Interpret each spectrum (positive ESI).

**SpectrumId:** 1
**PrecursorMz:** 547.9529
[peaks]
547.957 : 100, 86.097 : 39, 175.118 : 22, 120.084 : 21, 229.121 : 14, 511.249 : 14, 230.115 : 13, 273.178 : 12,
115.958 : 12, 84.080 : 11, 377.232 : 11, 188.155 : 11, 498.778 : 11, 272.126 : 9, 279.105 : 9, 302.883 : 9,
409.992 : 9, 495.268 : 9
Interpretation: Small ions: 86.097 C5H12N+. Possible markers: 86.097 (leucine or isoleucine immonium). No formula scored well. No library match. Retention 2.5 min.

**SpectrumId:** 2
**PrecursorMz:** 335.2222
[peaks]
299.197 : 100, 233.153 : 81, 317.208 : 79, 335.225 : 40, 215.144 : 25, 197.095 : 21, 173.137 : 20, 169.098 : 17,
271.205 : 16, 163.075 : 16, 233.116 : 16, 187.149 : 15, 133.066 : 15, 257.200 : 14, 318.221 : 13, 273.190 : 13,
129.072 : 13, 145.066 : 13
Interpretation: Composition C20H31O4+; not identified further. Retention 2.9 min.

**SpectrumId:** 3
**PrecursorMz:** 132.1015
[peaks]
86.097 : 100 = C5H12N+ (loss of CH2O2), 132.103 : 48 = C6H14NO2+ precursor, 113.963 : 13, 129.073 : 10, 113.944 : 9, 90.056 : 8, 98.007 : 8, 113.993 : 8,
116.065 : 7, 105.035 : 5
Interpretation: Tentative composition C6H14NO2+. Confidence 0.62. Retention 3.0 min.

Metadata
Species: Mus musculus
Mass spectrometer: Bruker impact HD (Q-TOF)
Study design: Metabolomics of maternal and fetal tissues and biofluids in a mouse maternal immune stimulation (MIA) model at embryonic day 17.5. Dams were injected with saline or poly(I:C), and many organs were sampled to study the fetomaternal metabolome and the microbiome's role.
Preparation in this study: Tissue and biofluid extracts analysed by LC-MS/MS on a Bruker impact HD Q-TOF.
Time: embryonic day 17.5
Dataset: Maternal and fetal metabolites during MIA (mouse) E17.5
